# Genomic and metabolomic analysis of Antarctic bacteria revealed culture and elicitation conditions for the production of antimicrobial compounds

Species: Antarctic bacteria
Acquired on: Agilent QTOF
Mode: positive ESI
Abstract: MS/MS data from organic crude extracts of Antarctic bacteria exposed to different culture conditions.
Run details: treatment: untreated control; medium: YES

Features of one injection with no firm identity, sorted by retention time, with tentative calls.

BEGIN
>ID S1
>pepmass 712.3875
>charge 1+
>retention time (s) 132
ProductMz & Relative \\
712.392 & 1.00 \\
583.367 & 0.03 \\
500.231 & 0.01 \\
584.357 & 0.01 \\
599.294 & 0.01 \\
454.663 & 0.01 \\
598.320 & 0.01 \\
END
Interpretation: Formula candidates: C36H58NO13+ (score 0.08, explains 86%).

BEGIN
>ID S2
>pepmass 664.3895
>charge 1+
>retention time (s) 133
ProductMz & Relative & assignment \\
664.391 & 1.00 & C31H55N5NaO9+ (precursor) \\
551.307 & 0.75 &  \\
552.308 & 0.28 &  \\
452.239 & 0.27 &  \\
533.291 & 0.08 & C25H42N4NaO7+ \\
453.236 & 0.07 & C21H33N4O7+ \\
505.300 & 0.06 &  \\
434.226 & 0.06 &  \\
406.229 & 0.05 &  \\
553.314 & 0.05 &  \\
646.382 & 0.04 & C31H53N5NaO8+ (H2O lost) \\
565.318 & 0.04 &  \\
365.202 & 0.04 &  \\
620.365 & 0.04 &  \\
602.357 & 0.04 &  \\
340.181 & 0.04 &  \\
534.292 & 0.03 &  \\
489.268 & 0.03 &  \\
427.212 & 0.03 &  \\
506.304 & 0.02 &  \\
END
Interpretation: Ion formula probably C31H55N5NaO9+. This ion alone may not settle the call.

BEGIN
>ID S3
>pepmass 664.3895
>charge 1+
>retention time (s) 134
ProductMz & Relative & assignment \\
664.390 & 1.00 & C31H55N5NaO9+ (precursor) \\
551.302 & 0.77 &  \\
452.240 & 0.42 &  \\
552.311 & 0.18 &  \\
453.237 & 0.15 & C21H33N4O7+ \\
434.215 & 0.09 &  \\
505.289 & 0.07 &  \\
565.320 & 0.06 &  \\
602.347 & 0.06 &  \\
227.097 & 0.06 & C5H15N4O6+ \\
115.084 & 0.06 &  \\
427.205 & 0.06 &  \\
489.257 & 0.06 &  \\
394.263 & 0.05 &  \\
86.095 & 0.05 & C5H12N+ \\
506.302 & 0.05 &  \\
621.360 & 0.05 &  \\
365.200 & 0.05 &  \\
347.194 & 0.05 &  \\
466.250 & 0.05 &  \\
511.272 & 0.05 &  \\
647.379 & 0.05 &  \\
END
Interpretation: Ion formula probably C31H55N5NaO9+. This ion alone may not settle the call.

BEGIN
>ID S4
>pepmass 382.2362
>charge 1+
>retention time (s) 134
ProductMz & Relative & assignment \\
150.055 & 1.00 & C8H8NO2+ \\
134.059 & 0.99 & C8H8NO+ \\
144.081 & 0.46 & C10H10N+ \\
81.071 & 0.19 & C6H9+ \\
145.086 & 0.17 &  \\
118.064 & 0.16 & C8H8N+ \\
159.101 & 0.13 & C8H15O3+ \\
55.053 & 0.13 & C4H7+ \\
94.063 & 0.12 & C6H8N+ \\
106.065 & 0.11 & C7H8N+ \\
131.072 & 0.10 &  \\
105.067 & 0.09 &  \\
107.087 & 0.09 &  \\
151.058 & 0.09 &  \\
135.063 & 0.09 &  \\
69.068 & 0.09 & C5H9+ \\
132.083 & 0.09 &  \\
71.046 & 0.09 &  \\
158.093 & 0.08 &  \\
67.055 & 0.08 & C5H7+ \\
85.100 & 0.08 & C6H13+ \\
102.053 & 0.07 & C4H8NO2+ \\
END
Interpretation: Ion formula probably C24H32NO3+.

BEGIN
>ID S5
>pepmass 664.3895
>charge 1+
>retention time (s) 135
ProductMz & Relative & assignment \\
664.390 & 1.00 & C31H55N5NaO9+ (precursor) \\
551.304 & 0.71 &  \\
452.242 & 0.42 &  \\
552.313 & 0.25 &  \\
86.097 & 0.14 & C5H12N+ \\
646.385 & 0.14 &  \\
331.202 & 0.13 &  \\
505.295 & 0.13 &  \\
434.219 & 0.12 &  \\
453.236 & 0.11 & C21H33N4O7+ \\
72.082 & 0.11 & C4H10N+ \\
565.309 & 0.10 &  \\
115.088 & 0.10 &  \\
159.114 & 0.10 &  \\
533.282 & 0.09 &  \\
340.161 & 0.07 &  \\
366.210 & 0.07 &  \\
59.045 & 0.07 &  \\
379.220 & 0.07 &  \\
416.211 & 0.07 &  \\
340.111 & 0.07 &  \\
507.276 & 0.06 &  \\
END
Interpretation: Ion formula probably C31H55N5NaO9+. This ion alone may not settle the call.

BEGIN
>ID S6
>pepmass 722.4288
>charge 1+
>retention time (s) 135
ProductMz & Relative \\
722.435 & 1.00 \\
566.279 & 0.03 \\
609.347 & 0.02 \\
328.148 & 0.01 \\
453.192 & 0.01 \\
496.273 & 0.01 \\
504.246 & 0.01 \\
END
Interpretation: Formula candidates: C35H64NO14+ (score 0.18, explains 100%).

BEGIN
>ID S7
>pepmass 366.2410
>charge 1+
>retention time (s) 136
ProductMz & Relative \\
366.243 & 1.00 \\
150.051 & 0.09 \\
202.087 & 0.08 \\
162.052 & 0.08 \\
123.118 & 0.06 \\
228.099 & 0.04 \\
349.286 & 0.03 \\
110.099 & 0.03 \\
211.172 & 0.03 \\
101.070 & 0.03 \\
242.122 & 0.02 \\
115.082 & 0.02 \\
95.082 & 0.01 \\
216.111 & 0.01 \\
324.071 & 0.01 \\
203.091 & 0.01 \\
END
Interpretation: Small ions: 123.118 C9H15+, 101.070 C4H9N2O+.

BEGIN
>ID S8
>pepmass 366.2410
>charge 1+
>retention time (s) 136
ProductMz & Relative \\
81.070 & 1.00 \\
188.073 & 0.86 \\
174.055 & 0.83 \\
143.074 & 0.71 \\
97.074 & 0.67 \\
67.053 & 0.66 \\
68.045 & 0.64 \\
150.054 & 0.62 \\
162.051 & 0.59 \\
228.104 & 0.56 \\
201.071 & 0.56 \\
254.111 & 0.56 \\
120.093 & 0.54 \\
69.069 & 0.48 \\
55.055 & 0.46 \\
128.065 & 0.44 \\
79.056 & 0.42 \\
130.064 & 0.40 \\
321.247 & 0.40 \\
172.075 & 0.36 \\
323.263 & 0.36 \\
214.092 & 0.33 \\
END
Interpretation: Small ions: 69.069 C5H9+, 55.055 C4H7+.
